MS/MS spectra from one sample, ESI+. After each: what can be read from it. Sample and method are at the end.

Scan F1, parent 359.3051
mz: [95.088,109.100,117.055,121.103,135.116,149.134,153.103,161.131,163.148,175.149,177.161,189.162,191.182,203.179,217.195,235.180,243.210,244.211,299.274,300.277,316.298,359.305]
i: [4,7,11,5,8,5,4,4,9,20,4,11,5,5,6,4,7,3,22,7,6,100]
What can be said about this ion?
Likely formula C23H38N2O ([M+H]+, ion C23H39N2O+). Retention 6.8 min.
Annotated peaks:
- 316.298 C22H38N+
- 299.274 C22H35+
- 243.210 C18H27+
- 235.180 C14H23N2O+
- 217.195 C16H25+
- 203.179 C15H23+
- 189.162 C14H21+
- 175.149 C13H19+
- 163.148 C12H19+
- 161.131 C12H17+
- 153.103 C8H13N2O+
- 135.116 C10H15+
- 109.100 C8H13+

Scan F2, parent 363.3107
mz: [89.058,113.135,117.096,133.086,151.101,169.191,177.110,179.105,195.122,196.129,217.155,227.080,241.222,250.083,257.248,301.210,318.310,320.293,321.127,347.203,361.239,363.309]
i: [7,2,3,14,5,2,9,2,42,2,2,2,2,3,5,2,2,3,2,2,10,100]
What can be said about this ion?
Tentatively 3,6,9,12-Tetraoxatetracosan-1-ol, CCCCCCCCCCCCOCCOCCOCCOCCO or a related isomer (C20H42O5, [M+H]+). A better scan would help confirm this. Retention 6.7 min.
Candidates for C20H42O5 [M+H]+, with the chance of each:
- 3,6,9,12-Tetraoxatetracosan-1-ol, CCCCCCCCCCCCOCCOCCOCCOCCO, p=0.36
- 2-[2-[2-[2-(3-methylundecoxy)ethoxy]ethoxy]ethoxy]ethanol, CCCCCCCCC(C)CCOCCOCCOCCOCCO, p=0.04
- 2-[2-[2-[2-(2-methylundecoxy)ethoxy]ethoxy]ethoxy]ethanol, CCCCCCCCCC(C)COCCOCCOCCOCCO, p=0.03
- something else, p=0.57
Annotated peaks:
- 363.309 C20H43O5+ (precursor)
- 257.248 C16H33O2+
- 195.122 C8H19O5+

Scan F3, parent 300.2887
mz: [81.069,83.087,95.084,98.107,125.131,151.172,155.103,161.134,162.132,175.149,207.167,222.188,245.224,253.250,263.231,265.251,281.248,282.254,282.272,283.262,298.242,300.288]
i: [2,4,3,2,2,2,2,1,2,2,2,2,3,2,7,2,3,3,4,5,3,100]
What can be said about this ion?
Ion formula C18H38NO2+; adduct and structure open. Retention 6.8 min.

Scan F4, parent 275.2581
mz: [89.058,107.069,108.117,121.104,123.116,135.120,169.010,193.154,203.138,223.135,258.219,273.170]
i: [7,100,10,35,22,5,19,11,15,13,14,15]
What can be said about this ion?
Likely formula C16H34O3 ([M+H]+, ion C16H35O3+). Retention 6.7 min.

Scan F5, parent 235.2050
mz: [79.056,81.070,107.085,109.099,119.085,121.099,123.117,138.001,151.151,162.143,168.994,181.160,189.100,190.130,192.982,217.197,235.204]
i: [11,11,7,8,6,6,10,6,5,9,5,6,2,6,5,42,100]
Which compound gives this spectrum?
Ion formula C16H27O+; adduct and structure open. Retention 6.8 min.

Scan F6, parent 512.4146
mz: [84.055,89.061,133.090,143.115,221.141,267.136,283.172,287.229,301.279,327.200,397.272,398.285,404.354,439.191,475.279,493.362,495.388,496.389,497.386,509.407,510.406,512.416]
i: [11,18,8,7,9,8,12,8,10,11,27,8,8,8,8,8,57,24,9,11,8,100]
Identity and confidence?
Ion formula C26H58NO8+; adduct and structure open. A better scan would help confirm this. Retention 6.7 min.

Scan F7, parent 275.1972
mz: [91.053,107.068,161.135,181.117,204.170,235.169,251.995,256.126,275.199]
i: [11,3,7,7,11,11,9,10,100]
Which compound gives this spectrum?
Tentative composition C16H28NaO2+. Retention 6.8 min.

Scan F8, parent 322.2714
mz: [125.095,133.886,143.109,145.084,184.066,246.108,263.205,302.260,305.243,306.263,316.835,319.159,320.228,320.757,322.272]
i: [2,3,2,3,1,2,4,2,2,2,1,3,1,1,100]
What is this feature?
Tentative composition C20H36NO2+. A better scan would help confirm this. Retention 6.8 min.

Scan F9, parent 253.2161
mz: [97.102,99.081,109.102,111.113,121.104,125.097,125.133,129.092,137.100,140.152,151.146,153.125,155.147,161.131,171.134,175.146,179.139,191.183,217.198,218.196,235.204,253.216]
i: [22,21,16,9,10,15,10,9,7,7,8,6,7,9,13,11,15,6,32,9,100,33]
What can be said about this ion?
Likely formula C16H28O2 ([M+H]+, ion C16H29O2+). A better scan would help confirm this. Retention 6.8 min.
Annotated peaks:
- 253.216 C16H29O2+ (precursor)
- 235.204 C16H27O+
- 129.092 C7H13O2+
- 125.133 C9H17+
- 99.081 C6H11O+

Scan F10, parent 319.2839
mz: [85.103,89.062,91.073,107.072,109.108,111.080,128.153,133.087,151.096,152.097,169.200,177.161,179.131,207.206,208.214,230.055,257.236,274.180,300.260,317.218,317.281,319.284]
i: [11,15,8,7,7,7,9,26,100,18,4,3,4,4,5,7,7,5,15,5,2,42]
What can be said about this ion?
Likely formula C18H38O4 ([M+H]+, ion C18H39O4+). A better scan would help confirm this. Retention 6.7 min.
Annotated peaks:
- 319.284 C18H39O4+ (precursor)
- 151.096 C6H15O4+
- 111.080 C7H11O+

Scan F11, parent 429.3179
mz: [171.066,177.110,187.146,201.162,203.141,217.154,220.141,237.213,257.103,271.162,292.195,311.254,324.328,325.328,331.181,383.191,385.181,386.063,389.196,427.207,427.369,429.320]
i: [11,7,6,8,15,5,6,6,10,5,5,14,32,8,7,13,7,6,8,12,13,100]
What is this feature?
Ion formula C22H46NaO6+; adduct and structure open. Another ion of the same compound would help confirm this. Retention 6.7 min.

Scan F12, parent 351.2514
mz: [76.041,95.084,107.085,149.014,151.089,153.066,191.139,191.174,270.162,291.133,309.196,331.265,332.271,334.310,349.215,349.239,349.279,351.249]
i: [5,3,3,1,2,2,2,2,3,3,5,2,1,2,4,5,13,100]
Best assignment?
Ion formula C19H36NaO4+; adduct and structure open. Another ion of the same compound would help confirm this. Retention 6.7 min.

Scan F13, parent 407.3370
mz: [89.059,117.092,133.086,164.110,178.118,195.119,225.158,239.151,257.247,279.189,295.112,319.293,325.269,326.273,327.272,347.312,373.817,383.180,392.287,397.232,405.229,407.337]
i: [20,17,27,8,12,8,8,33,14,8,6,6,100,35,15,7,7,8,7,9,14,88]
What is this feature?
Tentative composition C22H47O6+. Retention 6.7 min.

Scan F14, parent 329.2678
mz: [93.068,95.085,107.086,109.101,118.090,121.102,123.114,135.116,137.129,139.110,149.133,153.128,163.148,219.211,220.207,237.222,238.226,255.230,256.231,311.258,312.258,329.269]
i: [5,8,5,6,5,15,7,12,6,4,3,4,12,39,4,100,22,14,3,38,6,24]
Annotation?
Probably MG 16:1, C19H36O4, as [M+H]+. Retention 6.7 min.
Annotated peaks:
- 329.269 C19H37O4+ (precursor)
- 311.258 C19H35O3+
- 255.230 C16H31O2+
- 237.222 C16H29O+
- 219.211 C16H27+
- 163.148 C12H19+
- 135.116 C10H15+
- 121.102 C9H13+
- 109.101 C8H13+
- 107.086 C8H11+
- 95.085 C7H11+

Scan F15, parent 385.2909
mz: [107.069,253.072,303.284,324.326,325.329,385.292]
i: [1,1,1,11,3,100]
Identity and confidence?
Ion formula C20H42NaO5+; adduct and structure open. Another ion of the same compound would help confirm this. Retention 6.7 min.

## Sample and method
Sample origin: Homo sapiens
Instrument: maXis
Preparation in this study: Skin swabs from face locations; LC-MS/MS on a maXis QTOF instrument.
Time: day 14, 88 hours after use
Treatment: Colgate facial cleanser
Material: facial skin swab
Study: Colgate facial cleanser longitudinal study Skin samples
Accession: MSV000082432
